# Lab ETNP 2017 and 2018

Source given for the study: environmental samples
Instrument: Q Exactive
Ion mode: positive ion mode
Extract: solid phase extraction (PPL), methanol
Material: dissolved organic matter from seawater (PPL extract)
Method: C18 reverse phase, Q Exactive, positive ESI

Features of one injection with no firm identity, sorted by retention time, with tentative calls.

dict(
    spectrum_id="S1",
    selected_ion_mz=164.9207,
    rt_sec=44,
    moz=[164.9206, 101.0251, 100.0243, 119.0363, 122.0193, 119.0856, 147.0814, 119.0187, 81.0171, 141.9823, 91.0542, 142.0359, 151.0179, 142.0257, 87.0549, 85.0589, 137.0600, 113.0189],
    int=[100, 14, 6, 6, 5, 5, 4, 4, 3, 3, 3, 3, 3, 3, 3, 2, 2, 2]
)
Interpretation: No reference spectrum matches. No formula scored well.

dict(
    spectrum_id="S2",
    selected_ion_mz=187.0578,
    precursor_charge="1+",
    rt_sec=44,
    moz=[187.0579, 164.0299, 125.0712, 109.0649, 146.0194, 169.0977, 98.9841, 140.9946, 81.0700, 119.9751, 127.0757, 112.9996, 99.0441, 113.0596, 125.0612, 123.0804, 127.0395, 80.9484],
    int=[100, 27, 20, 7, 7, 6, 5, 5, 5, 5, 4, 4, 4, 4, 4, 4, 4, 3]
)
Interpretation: Best ion formula, uncertain: C6H12NaO5+. This scan alone may not settle the call.

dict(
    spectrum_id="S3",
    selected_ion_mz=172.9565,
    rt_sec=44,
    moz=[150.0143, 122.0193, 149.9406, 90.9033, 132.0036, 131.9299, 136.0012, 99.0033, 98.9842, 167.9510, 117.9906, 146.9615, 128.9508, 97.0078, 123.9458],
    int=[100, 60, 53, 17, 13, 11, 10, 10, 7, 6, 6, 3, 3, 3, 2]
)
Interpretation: Reads as iron adduct ion (FeC4H6N2Cl+). This scan alone may not settle the call. Confidence 0.86.

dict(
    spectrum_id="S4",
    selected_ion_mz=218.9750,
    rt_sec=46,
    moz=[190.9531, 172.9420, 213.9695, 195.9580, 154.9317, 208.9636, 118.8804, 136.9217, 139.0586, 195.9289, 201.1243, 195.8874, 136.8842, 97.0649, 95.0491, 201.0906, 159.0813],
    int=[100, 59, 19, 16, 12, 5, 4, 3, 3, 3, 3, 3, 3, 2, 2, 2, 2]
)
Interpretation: Likely inorganic or metal-containing ion. Confidence 0.80.

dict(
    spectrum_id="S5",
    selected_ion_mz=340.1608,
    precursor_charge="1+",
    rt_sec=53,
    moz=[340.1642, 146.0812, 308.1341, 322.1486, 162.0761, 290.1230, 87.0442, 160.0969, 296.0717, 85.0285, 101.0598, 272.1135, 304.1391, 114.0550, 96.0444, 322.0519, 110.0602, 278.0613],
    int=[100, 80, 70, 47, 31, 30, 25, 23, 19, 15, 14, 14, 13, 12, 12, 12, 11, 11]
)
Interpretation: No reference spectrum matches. No formula scored well. Precursor loses CH4O to 308.1341, 2 H2O to 304.1391, C6H12O6 to 160.0969. Low-mass fragments fit 162.0761 C6H12NO4+, 160.0969 C7H14NO3+, 146.0812 C6H12NO3+, 114.0550 C5H8NO2+, 110.0602 C6H8NO+, 101.0598 C5H9O2+, 96.0444 C5H6NO+, 87.0442 C4H7O2+, 85.0285 C4H5O2+.

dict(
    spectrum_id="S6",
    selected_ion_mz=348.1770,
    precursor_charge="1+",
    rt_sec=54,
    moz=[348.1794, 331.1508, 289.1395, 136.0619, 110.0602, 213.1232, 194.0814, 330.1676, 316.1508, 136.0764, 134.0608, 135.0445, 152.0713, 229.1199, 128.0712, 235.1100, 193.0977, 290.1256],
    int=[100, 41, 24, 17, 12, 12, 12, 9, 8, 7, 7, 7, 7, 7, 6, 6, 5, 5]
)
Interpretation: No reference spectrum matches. No formula scored well. Precursor loses NH3 to 331.1508, H2O to 330.1676, CH4O to 316.1508. Low-mass fragments fit 152.0713 C8H10NO2+, 136.0764 C8H10NO+, 136.0619 C5H6N5+, 128.0712 C6H10NO2+, 110.0602 C6H8NO+.

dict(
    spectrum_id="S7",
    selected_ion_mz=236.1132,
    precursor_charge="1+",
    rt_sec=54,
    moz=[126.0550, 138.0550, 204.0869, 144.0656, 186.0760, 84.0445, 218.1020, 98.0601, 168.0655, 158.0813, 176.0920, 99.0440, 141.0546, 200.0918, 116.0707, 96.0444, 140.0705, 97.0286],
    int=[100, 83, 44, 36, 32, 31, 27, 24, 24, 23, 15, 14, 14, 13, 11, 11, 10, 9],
    ann=["C6H8NO2+ (loss of C3H10O4)", "C7H8NO2+ (loss of C2H10O4)", "C8H14NO5+ (loss of CH4O)", "C6H10NO3+ (loss of C3H8O3)", "C8H12NO4+ (loss of CH6O2)", "C4H6NO+ (loss of C5H12O5)", "C9H16NO5+ (loss of H2O)", "C5H8NO+ (loss of C4H10O5)", "C8H10NO3+ (loss of CH8O3)", "C7H12NO3+ (loss of C2H6O3)", "C7H14NO4+ (loss of C2H4O2)", "C5H7O2+ (loss of C4H11NO4)", "C7H9O3+ (loss of C2H9NO3)", "C9H14NO4+ (loss of 2 H2O)", "C5H10NO2+ (loss of C4H8O4)", "C5H6NO+ (loss of C4H12O5)", "C7H10NO2+ (loss of C2H8O4)", "C5H5O2+ (loss of C4H13NO4)"]
)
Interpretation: Likely Methyl 2-acetamido-2-deoxy-glucopyranoside, COC1OC(CO)C(O)C(O)C1NC(C)=O or a close isomer (C9H17NO6, [M+H]+). Likely class: Organooxygen compounds. Confidence 0.77.

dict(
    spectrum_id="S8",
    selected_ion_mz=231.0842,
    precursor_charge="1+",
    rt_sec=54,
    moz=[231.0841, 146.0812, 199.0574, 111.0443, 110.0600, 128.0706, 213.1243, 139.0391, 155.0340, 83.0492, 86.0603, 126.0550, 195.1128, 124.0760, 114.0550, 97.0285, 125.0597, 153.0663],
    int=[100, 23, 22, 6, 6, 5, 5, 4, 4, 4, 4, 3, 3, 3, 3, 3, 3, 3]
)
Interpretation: Ion C8H16NaO6+, likely [M+Na]+ of C8H16O6; structure open.

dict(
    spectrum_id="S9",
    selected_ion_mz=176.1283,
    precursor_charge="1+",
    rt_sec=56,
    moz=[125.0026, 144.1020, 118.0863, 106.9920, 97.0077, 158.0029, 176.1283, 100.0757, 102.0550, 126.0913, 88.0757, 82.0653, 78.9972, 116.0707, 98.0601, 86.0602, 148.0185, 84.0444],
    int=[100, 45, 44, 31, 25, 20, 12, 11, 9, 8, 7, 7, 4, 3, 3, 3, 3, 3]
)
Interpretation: Ion formula C8H18NO3+; adduct and structure open. This scan alone may not settle the call. Some main peaks are unassigned, so the spectrum may be mixed.

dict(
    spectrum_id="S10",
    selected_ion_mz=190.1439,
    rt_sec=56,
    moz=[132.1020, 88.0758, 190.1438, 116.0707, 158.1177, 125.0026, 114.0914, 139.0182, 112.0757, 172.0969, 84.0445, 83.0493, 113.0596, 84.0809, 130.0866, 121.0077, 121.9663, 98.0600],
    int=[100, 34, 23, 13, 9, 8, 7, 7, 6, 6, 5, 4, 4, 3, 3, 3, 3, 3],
    ann=["C6H14NO2+ (loss of C3H6O)", "C4H10NO+ (loss of C5H10O2)", "C9H20NO3+ (precursor)", "C5H10NO2+ (loss of C4H10O)", "C8H16NO2+ (loss of CH4O)", "", "C6H12NO+ (loss of C3H8O2)", "", "C6H10NO+ (loss of C3H10O2)", "", "C4H6NO+ (loss of C5H14O2)", "", "", "", "", "", "", ""]
)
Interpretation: Ion C9H20NO3+, likely [M+H]+ of C9H19NO3; structure open. Confidence 0.89.
Candidates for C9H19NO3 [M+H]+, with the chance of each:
CC(=O)CC(C)NCCOCCO (in silico) (0.04)
4-(dimethylamino)-6-methoxy-2-methyloxan-3-ol, COC1CC(N(C)C)C(O)C(C)O1 (0.03)
CC(C)CC(NC(C)CO)C(=O)O (0.03)
other (0.90)

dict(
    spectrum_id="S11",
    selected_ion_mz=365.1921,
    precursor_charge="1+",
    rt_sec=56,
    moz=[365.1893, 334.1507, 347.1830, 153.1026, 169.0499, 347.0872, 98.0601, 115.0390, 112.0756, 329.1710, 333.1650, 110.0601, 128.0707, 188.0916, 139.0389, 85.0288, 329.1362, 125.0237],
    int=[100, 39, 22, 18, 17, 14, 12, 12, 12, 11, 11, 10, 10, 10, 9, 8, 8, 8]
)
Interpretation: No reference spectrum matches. No formula scored well. Precursor loses H2O to 347.1830, CH5N to 334.1507, CH4O to 333.1650, 2 H2O to 329.1710. Low-mass fragments fit 169.0499 C8H9O4+, 153.1026 C8H13N2O+, 139.0389 C7H7O3+, 128.0707 C6H10NO2+, 125.0237 C6H5O3+, 115.0390 C5H7O3+, 112.0756 C6H10NO+, 110.0601 C6H8NO+, 98.0601 C5H8NO+, 85.0288 C4H5O2+.

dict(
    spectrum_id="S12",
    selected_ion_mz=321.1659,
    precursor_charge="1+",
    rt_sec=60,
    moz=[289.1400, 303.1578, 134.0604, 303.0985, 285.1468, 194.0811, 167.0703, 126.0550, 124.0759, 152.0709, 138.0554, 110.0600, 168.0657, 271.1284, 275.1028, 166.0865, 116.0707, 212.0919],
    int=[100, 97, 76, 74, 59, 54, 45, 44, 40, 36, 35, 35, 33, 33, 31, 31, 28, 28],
    ann=["C12H21N2O6+ (loss of CH4O)", "", "C8H8NO+ (loss of C5H17NO6)", "", "", "C10H12NO3+ (loss of C3H13NO4)", "C9H11O3+ (loss of C4H14N2O4)", "C6H8NO2+ (loss of C7H17NO5)", "C7H10NO+ (loss of C6H15NO6)", "C8H10NO2+ (loss of C5H15NO5)", "C7H8NO2+ (loss of C6H17NO5)", "C6H8NO+", "C8H10NO3+ (loss of C5H15NO4)", "C12H19N2O5+ (loss of CH6O2)", "", "C9H12NO2+ (loss of C4H13NO5)", "C5H10NO2+", "C10H14NO4+ (loss of C3H11NO3)"]
)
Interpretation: Best ion formula, uncertain: C13H25N2O7+. Confidence 0.54.

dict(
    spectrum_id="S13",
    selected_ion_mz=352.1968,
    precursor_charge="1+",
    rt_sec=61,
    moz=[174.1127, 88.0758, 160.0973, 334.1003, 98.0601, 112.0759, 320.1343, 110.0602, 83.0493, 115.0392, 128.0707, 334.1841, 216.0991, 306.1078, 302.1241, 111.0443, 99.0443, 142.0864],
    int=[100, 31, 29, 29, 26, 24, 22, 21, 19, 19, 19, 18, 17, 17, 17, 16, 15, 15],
    ann=["C8H16NO3+ (loss of C7H14O5)", "C4H10NO+", "C7H14NO3+ (loss of C8H16O5)", "", "C5H8NO+", "C6H10NO+", "", "C6H8NO+", "C5H7O+", "C5H7O3+", "C6H10NO2+", "", "", "", "", "C6H7O2+", "C5H7O2+", "C7H12NO2+"]
)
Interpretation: Ion C15H30NO8+, likely [M+H]+ of C15H29NO8; structure open. Likely class: Organooxygen compounds. This scan alone may not settle the call. Confidence 0.91.

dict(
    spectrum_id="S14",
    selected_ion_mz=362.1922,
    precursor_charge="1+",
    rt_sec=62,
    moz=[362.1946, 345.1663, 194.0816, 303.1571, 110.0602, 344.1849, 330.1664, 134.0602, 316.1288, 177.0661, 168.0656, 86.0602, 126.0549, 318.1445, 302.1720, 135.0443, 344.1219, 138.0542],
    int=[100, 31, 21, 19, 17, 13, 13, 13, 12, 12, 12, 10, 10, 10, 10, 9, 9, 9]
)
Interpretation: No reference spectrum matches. No formula scored well. Precursor loses NH3 to 345.1663, CH4O to 330.1664, C2H4O2 to 302.1720. Low-mass fragments fit 168.0656 C8H10NO3+, 126.0549 C6H8NO2+, 110.0602 C6H8NO+, 86.0602 C4H8NO+.

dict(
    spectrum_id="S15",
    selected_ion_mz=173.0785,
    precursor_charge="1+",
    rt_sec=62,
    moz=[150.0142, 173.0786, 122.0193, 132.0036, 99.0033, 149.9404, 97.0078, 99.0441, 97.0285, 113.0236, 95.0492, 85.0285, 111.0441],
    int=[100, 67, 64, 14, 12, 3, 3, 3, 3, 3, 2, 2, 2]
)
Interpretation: Best ion formula, uncertain: C6H14NaO4+. Some main peaks are unassigned, so the spectrum may be mixed.
